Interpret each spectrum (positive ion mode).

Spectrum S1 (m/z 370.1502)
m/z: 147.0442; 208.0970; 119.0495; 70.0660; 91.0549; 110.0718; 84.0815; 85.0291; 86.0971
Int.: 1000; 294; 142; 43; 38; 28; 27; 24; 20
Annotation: Likely formula C17H23NO8 ([M+H]+, ion C17H24NO8+). Estimated probability 0.90. Collision energy 27.5.
Structure candidates for C17H23NO8 [M+H]+, most likely first: 11% O=C(C=Cc1ccc(O)cc1)NCCOC1OC(CO)C(O)C(O)C1O (in silico); 8% O=C(C=Cc1ccc(OC2OC(CO)C(O)C(O)C2O)cc1)NCCO (in silico); 81% none of these
Fragment ions: m/z 70.0660 C4H8N+; m/z 119.0495 C8H7O+; m/z 147.0442 C9H7O2+; m/z 208.0970 C11H14NO3+

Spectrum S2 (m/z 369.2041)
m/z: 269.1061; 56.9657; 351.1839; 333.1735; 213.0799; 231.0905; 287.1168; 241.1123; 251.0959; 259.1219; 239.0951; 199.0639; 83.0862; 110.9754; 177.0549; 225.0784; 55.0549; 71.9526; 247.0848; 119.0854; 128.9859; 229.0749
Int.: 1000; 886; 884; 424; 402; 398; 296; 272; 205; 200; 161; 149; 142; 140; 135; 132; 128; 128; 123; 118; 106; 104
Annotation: Reads as metal adduct ion. Estimated probability 0.53. Collision energy 27.5.

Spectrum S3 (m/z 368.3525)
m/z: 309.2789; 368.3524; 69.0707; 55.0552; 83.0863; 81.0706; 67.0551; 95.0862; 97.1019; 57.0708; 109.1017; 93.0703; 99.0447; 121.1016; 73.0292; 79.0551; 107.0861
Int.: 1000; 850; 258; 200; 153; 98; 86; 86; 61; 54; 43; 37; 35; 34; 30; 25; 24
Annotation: Tentatively the lipid FA 18:1 ester of choline (C23H46NO2, [M]+). Estimated probability 0.63. Collision energy 27.5.
Fragment ions: m/z 55.0552 C4H7+; m/z 57.0708 C4H9+; m/z 67.0551 C5H7+; m/z 69.0707 C5H9+; m/z 81.0706 C6H9+; m/z 83.0863 C6H11+; m/z 95.0862 C7H11+; m/z 97.1019 C7H13+; m/z 109.1017 C8H13+; m/z 309.2789 C20H37O2+; m/z 368.3524 precursor

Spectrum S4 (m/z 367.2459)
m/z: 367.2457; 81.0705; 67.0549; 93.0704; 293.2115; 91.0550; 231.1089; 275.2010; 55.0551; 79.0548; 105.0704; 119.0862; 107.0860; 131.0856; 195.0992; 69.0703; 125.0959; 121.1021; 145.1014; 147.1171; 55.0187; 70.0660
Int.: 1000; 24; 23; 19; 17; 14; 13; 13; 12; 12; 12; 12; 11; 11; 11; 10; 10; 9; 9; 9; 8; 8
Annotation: By mass alone: 147.1171 C11H15+, 145.1014 C11H13+, 131.0856 C10H11+, 125.0959 C8H13O+, 119.0862 C9H11+, 107.0860 C8H11+, 105.0704 C8H9+, 93.0704 C7H9+, 81.0705 C6H9+, 79.0548 C6H7+, 69.0703 C5H9+. Collision energy 27.5.

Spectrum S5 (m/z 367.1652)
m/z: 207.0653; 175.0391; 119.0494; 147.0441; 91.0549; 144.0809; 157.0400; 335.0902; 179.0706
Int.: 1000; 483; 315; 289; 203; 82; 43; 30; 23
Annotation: [M+H]+ of C21H22N2O4, probably COc1cc(C=CC(=O)NCCc2c[nH]c3ccccc23)cc(OC)c1O. Class: Cinnamic acids and derivatives. Estimated probability 0.80. Collision energy 27.5.
Structure candidates for C21H22N2O4 [M+H]+, most likely first: 80% COc1cc(C=CC(=O)NCCc2c[nH]c3ccccc23)cc(OC)c1O; 20% none of these
Fragment ions: m/z 91.0549 C7H7+ benzyl/tropylium; m/z 119.0494 C8H7O+; m/z 144.0809 C10H10N+ from *CCc1c[nH]c2ccccc12; m/z 147.0441 C9H7O2+ coumaroyl acylium; m/z 157.0400 C9H5N2O+; m/z 175.0391 C10H7O3+; m/z 207.0653 C11H11O4+ from *C(=O)C=Cc1cc(OC)c(O)c(OC)c1

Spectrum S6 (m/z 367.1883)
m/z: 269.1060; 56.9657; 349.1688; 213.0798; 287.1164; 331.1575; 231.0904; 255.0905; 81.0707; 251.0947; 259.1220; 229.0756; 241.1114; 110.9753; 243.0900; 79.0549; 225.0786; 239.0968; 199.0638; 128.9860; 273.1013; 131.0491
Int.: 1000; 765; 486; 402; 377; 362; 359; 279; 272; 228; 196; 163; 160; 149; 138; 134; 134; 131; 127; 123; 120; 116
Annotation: Reads as metal adduct ion. Estimated probability 0.54. Collision energy 27.5.

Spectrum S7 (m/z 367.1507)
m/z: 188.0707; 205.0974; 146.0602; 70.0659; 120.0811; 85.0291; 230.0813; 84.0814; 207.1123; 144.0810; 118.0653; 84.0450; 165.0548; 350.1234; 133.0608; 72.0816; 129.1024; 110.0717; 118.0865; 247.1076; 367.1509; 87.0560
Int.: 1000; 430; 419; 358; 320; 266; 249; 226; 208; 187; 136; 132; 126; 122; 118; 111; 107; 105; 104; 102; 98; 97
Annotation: Mass differences fit C6H10O5 to 205.0974. Candidate ion formulas, none certain: C17H23N2O7+ 0.51; C18H19N6O3+ 0.15. Assuming C17H23N2O7+: fragments: 350.1234 C17H20NO7+, 247.1076 C13H15N2O3+, 230.0813 C13H12NO3+, 207.1123 C11H15N2O2+, 205.0974 C11H13N2O2+, 188.0707 C11H10NO2+, 165.0548 C9H9O3+, 146.0602 C9H8NO+, 144.0810 C10H10N+, 133.0608 C4H9N2O3+, 129.1024 C6H13N2O+, 120.0811 C8H10N+, 118.0865 C5H12NO2+, 118.0653 C8H8N+, 87.0560 C3H7N2O+, 85.0291 C4H5O2+, 84.0814 C5H10N+, 84.0450 C4H6NO+, 72.0816 C4H10N+, 70.0659 C4H8N+. Collision energy 27.5.

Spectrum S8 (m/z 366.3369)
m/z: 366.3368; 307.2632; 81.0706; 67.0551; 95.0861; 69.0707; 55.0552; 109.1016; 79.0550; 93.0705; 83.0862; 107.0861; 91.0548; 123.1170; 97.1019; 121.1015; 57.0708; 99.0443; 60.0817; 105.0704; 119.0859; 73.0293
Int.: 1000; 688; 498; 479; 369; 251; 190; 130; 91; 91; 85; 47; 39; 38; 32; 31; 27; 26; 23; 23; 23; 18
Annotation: Tentatively the lipid FA 18:2 ester of choline (C23H44NO2, [M]+). Estimated probability 0.65. Collision energy 27.5.
Fragment ions: m/z 55.0552 C4H7+; m/z 67.0551 C5H7+; m/z 69.0707 C5H9+; m/z 79.0550 C6H7+; m/z 81.0706 C6H9+; m/z 83.0862 C6H11+; m/z 91.0548 C7H7+; m/z 93.0705 C7H9+; m/z 95.0861 C7H11+; m/z 97.1019 C7H13+; m/z 107.0861 C8H11+; m/z 109.1016 C8H13+; m/z 121.1015 C9H13+; m/z 123.1170 C9H15+; m/z 307.2632 C20H35O2+; m/z 366.3368 precursor

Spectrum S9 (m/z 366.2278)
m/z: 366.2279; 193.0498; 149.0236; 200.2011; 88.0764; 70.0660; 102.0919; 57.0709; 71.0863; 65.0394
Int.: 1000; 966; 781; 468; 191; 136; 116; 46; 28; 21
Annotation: Likely formula C20H31NO5 ([M+H]+, ion C20H32NO5+). Estimated probability 0.71. Collision energy 27.5.
Fragment ions: m/z 57.0709 C4H9+; m/z 70.0660 C4H8N+; m/z 88.0764 C4H10NO+; m/z 102.0919 C5H12NO+; m/z 149.0236 C8H5O3+; m/z 193.0498 C10H9O4+; m/z 200.2011 C12H26NO+; m/z 366.2279 precursor

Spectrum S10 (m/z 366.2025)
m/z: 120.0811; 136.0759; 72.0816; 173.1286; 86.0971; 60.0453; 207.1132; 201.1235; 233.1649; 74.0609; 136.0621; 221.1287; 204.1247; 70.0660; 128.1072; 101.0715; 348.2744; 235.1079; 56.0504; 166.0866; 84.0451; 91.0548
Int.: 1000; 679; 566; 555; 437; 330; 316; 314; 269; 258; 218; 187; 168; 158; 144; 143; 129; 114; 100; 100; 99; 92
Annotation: Likely formula C18H27N3O5 ([M+H]+, ion C18H28N3O5+). Class: Polypeptides. Estimated probability 0.99. Collision energy 27.5.
Structure candidates for C18H27N3O5 [M+H]+, most likely first: 18% Leu-Ser-Phe, CC(C)CC(N)C(=O)NC(CO)C(=O)NC(Cc1ccccc1)C(=O)O; 3% Leu-Phe-Ser, CC(C)CC(N)C(=O)NC(Cc1ccccc1)C(=O)NC(CO)C(=O)O; 79% none of these
Fragment ions: m/z 56.0504 C3H6N+; m/z 60.0453 C2H6NO+; m/z 70.0660 C4H8N+; m/z 72.0816 C4H10N+; m/z 74.0609 C3H8NO+; m/z 84.0451 C4H6NO+; m/z 86.0971 C5H12N+; m/z 91.0548 C7H7+; m/z 101.0715 C4H9N2O+; m/z 120.0811 C8H10N+; m/z 128.1072 C7H14NO+; m/z 136.0759 C8H10NO+; m/z 166.0866 C9H12NO2+; m/z 173.1286 C8H17N2O2+; m/z 201.1235 C9H17N2O3+; m/z 207.1132 C11H15N2O2+; m/z 221.1287 C12H17N2O2+; m/z 233.1649 C14H21N2O+; m/z 235.1079 C12H15N2O3+

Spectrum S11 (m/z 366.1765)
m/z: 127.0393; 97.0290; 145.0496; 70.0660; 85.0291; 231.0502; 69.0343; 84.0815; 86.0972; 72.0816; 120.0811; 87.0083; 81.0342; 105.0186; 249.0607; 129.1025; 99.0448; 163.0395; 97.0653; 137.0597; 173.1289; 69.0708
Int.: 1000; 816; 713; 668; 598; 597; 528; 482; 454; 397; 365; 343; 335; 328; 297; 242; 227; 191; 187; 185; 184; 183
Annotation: Ion formula probably C15H28NO9+. Estimated probability 0.53. Collision energy 27.5.
Fragment ions: m/z 69.0343 C4H5O+; m/z 69.0708 C5H9+; m/z 81.0342 C5H5O+; m/z 85.0291 C4H5O2+; m/z 87.0083 C3H3O3+; m/z 97.0290 C5H5O2+; m/z 97.0653 C6H9O+; m/z 99.0448 C5H7O2+; m/z 105.0186 C3H5O4+; m/z 127.0393 C6H7O3+; m/z 137.0597 C8H9O2+; m/z 145.0496 C6H9O4+; m/z 163.0395 C9H7O3+; m/z 249.0607 C9H13O8+

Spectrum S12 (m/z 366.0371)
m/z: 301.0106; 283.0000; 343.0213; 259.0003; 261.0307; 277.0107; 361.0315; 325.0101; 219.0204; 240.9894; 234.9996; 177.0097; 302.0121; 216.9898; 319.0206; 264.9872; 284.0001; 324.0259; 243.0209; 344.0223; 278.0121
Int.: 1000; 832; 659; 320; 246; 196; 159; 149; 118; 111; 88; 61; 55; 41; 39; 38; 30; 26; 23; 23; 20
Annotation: Reads as metal adduct ion. Estimated probability 0.53. Collision energy 27.5.

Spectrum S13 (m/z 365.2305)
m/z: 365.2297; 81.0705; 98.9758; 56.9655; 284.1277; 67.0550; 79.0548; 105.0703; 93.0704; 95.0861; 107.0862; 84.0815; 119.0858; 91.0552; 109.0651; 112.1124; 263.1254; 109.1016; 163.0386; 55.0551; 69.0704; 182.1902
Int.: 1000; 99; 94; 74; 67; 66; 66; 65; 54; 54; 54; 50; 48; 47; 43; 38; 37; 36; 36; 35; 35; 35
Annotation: By mass alone: 119.0858 C9H11+, 112.1124 C7H14N+, 109.1016 C8H13+, 109.0651 C7H9O+, 107.0862 C8H11+, 105.0703 C8H9+, 95.0861 C7H11+, 93.0704 C7H9+, 84.0815 C5H10N+, 81.0705 C6H9+, 79.0548 C6H7+, 69.0704 C5H9+. Commonly read as 84.0815 (lysine or pipecolate immonium), though other structures fit. Collision energy 27.5.

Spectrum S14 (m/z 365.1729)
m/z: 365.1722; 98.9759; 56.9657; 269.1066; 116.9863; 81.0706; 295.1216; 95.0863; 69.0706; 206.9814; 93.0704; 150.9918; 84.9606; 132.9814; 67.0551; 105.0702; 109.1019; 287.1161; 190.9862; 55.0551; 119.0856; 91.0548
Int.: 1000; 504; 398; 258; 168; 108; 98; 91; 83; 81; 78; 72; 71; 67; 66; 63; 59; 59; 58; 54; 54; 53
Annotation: By mass alone: 119.0856 C9H11+, 109.1019 C8H13+, 105.0702 C8H9+, 95.0863 C7H11+, 93.0704 C7H9+, 91.0548 C7H7+. Collision energy 27.5.

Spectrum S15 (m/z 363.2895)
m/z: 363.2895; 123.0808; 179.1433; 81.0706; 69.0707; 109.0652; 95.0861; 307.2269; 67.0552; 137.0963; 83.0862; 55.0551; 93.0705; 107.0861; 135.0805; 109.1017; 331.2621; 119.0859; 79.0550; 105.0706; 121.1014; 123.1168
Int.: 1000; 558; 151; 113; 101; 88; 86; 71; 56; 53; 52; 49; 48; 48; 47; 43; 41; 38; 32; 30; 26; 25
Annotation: [M+H]+ of C23H38O3; a weak lead is methyl 11-(3,4-dimethyl-5-pentylfuran-2-yl)undec-10-enoate, CCCCCc1oc(C=CCCCCCCCCC(=O)OC)c(C)c1C or something close to it. Class: Fatty Acyls. Estimated probability 0.55. Collision energy 27.5.
Structure candidates for C23H38O3 [M+H]+, most likely first: 55% methyl 11-(3,4-dimethyl-5-pentylfuran-2-yl)undec-10-enoate, CCCCCc1oc(C=CCCCCCCCCC(=O)OC)c(C)c1C; 45% none of these
Fragment ions: m/z 55.0551 C4H7+; m/z 67.0552 C5H7+; m/z 69.0707 C5H9+; m/z 79.0550 C6H7+; m/z 81.0706 C6H9+; m/z 83.0862 C6H11+; m/z 93.0705 C7H9+; m/z 95.0861 C7H11+; m/z 105.0706 C8H9+; m/z 107.0861 C8H11+; m/z 109.0652 C7H9O+; m/z 109.1017 C8H13+; m/z 119.0859 C9H11+; m/z 121.1014 C9H13+; m/z 123.0808 C8H11O+; m/z 123.1168 C9H15+; m/z 135.0805 C9H11O+; m/z 137.0963 C9H13O+; m/z 179.1433 C12H19O+; m/z 307.2269 C19H31O3+; m/z 363.2895 precursor

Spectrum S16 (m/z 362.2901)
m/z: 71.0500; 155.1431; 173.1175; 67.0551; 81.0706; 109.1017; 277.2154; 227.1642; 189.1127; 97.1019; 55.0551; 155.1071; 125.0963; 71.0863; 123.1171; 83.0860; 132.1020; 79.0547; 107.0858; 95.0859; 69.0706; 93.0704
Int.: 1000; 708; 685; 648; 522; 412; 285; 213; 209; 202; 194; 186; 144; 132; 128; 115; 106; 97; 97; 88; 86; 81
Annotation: Tentatively the lipid FA 19:1;O3 (C19H36O5, [M+NH4]+). Estimated probability 0.66. Collision energy 27.5.
Fragment ions: m/z 55.0551 C4H7+; m/z 67.0551 C5H7+; m/z 69.0706 C5H9+; m/z 71.0500 C4H7O+; m/z 71.0863 C5H11+; m/z 79.0547 C6H7+; m/z 81.0706 C6H9+; m/z 83.0860 C6H11+; m/z 93.0704 C7H9+; m/z 95.0859 C7H11+; m/z 97.1019 C7H13+; m/z 107.0858 C8H11+; m/z 109.1017 C8H13+; m/z 123.1171 C9H15+; m/z 125.0963 C8H13O+; m/z 155.1071 C9H15O2+; m/z 155.1431 C10H19O+; m/z 173.1175 C9H17O3+; m/z 189.1127 C9H17O4+

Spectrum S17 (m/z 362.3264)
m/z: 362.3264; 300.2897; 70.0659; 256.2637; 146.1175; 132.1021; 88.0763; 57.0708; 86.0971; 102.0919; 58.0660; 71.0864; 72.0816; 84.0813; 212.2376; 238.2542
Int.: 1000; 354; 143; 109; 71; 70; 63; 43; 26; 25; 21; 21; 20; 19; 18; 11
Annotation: [M+H]+ of C20H43NO4; a weak lead is CCCCCCCCCCCCN(CCOCCO)CCOCCO or something close to it. Class: Organonitrogen compounds. Estimated probability 0.64. Collision energy 27.5.
Structure candidates for C20H43NO4 [M+H]+, most likely first: 64% CCCCCCCCCCCCN(CCOCCO)CCOCCO; 36% none of these
Fragment ions: m/z 57.0708 C4H9+; m/z 58.0660 C3H8N+; m/z 70.0659 C4H8N+; m/z 71.0864 C5H11+; m/z 72.0816 C4H10N+; m/z 84.0813 C5H10N+; m/z 86.0971 C5H12N+; m/z 88.0763 C4H10NO+; m/z 102.0919 C5H12NO+; m/z 132.1021 C6H14NO2+; m/z 146.1175 C7H16NO2+; m/z 212.2376 C14H30N+; m/z 256.2637 C16H34NO+; m/z 300.2897 C18H38NO2+; m/z 362.3264 precursor

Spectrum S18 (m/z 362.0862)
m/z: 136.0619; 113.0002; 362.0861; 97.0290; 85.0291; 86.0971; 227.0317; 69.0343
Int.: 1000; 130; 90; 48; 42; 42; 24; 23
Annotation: Likely formula C11H16N5O7P ([M+H]+, ion C11H17N5O7P+). Estimated probability 0.96. Collision energy 27.5.
Structure candidates for C11H16N5O7P [M+H]+, most likely first: 16% COP(=O)(O)OCC1OC(n2cnc3c(N)ncnc32)C(O)C1O; 84% none of these
Fragment ions: m/z 85.0291 C4H5O2+; m/z 86.0971 C5H12N+; m/z 97.0290 C5H5O2+; m/z 113.0002 CH6O4P+; m/z 136.0619 C5H6N5+; m/z 362.0861 precursor

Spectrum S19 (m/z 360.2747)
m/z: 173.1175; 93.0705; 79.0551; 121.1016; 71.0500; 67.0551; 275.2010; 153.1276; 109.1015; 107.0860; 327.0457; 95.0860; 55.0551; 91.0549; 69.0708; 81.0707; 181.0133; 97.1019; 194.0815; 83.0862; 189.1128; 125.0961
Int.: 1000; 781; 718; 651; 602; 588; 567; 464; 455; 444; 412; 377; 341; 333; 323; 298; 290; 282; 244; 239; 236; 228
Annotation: Likely formula C19H34O5 ([M+NH4]+, ion C19H38NO5+). Estimated probability 0.80. Collision energy 27.5.
Fragment ions: m/z 55.0551 C4H7+; m/z 67.0551 C5H7+; m/z 69.0708 C5H9+; m/z 71.0500 C4H7O+; m/z 79.0551 C6H7+; m/z 81.0707 C6H9+; m/z 83.0862 C6H11+; m/z 91.0549 C7H7+; m/z 93.0705 C7H9+; m/z 95.0860 C7H11+; m/z 97.1019 C7H13+; m/z 107.0860 C8H11+; m/z 109.1015 C8H13+; m/z 121.1016 C9H13+; m/z 125.0961 C8H13O+; m/z 153.1276 C10H17O+; m/z 173.1175 C9H17O3+; m/z 189.1128 C9H17O4+; m/z 275.2010 C18H27O2+

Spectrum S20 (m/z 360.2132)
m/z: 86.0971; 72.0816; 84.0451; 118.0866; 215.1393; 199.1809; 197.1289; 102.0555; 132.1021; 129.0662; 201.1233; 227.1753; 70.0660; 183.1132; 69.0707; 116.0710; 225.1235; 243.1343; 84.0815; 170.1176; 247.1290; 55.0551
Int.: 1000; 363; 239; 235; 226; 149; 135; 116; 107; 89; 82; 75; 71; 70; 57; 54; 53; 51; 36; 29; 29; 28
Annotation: [M+H]+ of C16H29N3O6; a weak lead is Glu-Ile-Val, CCC(C)C(NC(=O)C(N)CCC(=O)O)C(=O)NC(C(=O)O)C(C)C or something close to it. Class: Polypeptides. Estimated probability 0.51. Collision energy 27.5.
Structure candidates for C16H29N3O6 [M+H]+, most likely first: 34% Glu-Ile-Val, CCC(C)C(NC(=O)C(N)CCC(=O)O)C(=O)NC(C(=O)O)C(C)C; 9% Glu-Leu-Val, CC(C)CC(NC(=O)C(N)CCC(=O)O)C(=O)NC(C(=O)O)C(C)C; 57% none of these
Fragment ions: m/z 69.0707 C5H9+; m/z 70.0660 C4H8N+; m/z 72.0816 C4H10N+; m/z 84.0451 C4H6NO+; m/z 86.0971 C5H12N+; m/z 102.0555 C4H8NO2+; m/z 116.0710 C5H10NO2+; m/z 118.0866 C5H12NO2+; m/z 129.0662 C5H9N2O2+; m/z 132.1021 C6H14NO2+; m/z 183.1132 C9H15N2O2+; m/z 197.1289 C10H17N2O2+; m/z 199.1809 C11H23N2O+; m/z 201.1233 C9H17N2O3+; m/z 215.1393 C10H19N2O3+; m/z 225.1235 C11H17N2O3+; m/z 227.1753 C12H23N2O2+; m/z 243.1343 C11H19N2O4+

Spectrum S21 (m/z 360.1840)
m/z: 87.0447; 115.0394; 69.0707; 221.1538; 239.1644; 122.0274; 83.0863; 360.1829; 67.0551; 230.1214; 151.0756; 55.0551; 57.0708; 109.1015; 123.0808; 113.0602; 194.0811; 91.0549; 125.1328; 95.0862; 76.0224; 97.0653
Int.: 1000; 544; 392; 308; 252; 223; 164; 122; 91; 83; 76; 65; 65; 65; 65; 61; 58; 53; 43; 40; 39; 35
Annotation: Likely formula C17H29NO5S ([M+H]+, ion C17H30NO5S+). Estimated probability 0.85. Collision energy 27.5.
Structure candidates for C17H29NO5S [M+H]+, most likely first: 21% CCCCCC=CC(CC(=O)CCCC(=O)O)SCC(N)C(=O)O (in silico); 79% none of these
Fragment ions: m/z 55.0551 C4H7+; m/z 57.0708 C4H9+; m/z 67.0551 C5H7+; m/z 69.0707 C5H9+; m/z 83.0863 C6H11+; m/z 87.0447 C4H7O2+; m/z 91.0549 C7H7+; m/z 95.0862 C7H11+; m/z 109.1015 C8H13+; m/z 113.0602 C6H9O2+; m/z 115.0394 C5H7O3+; m/z 122.0274 C3H8NO2S+; m/z 123.0808 C8H11O+; m/z 125.1328 C9H17+; m/z 151.0756 C9H11O2+; m/z 194.0811 C10H12NO3+; m/z 221.1538 C14H21O2+; m/z 230.1214 C11H20NO2S+; m/z 239.1644 C14H23O3+; m/z 360.1829 precursor

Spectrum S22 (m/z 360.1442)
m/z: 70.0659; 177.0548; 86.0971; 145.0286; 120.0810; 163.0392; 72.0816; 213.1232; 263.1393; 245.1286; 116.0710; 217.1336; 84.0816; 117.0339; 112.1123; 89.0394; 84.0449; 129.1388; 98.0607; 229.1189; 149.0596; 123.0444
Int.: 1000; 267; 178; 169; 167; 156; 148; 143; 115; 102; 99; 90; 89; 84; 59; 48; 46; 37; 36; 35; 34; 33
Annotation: Likely formula C19H21NO6 ([M+H]+, ion C19H22NO6+). Estimated probability 0.73. Collision energy 27.5.
Structure candidates for C19H21NO6 [M+H]+, most likely first: 39% CC(C)(C)OC(=O)N1CCCC1C(=O)Oc1ccc2ccc(=O)oc2c1; 61% none of these
Fragment ions: m/z 70.0659 C4H8N+; m/z 72.0816 C4H10N+; m/z 84.0449 C4H6NO+; m/z 84.0816 C5H10N+; m/z 86.0971 C5H12N+; m/z 89.0394 C7H5+; m/z 112.1123 C7H14N+; m/z 116.0710 C5H10NO2+; m/z 117.0339 C8H5O+; m/z 120.0810 C8H10N+; m/z 145.0286 C9H5O2+; m/z 163.0392 C9H7O3+; m/z 177.0548 C10H9O3+

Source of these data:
Study organism: Bassia scoparia
MS platform: Q Exactive
Project: Reference metabolome of Bassia scoparia, several tissues, redundant spectra removed
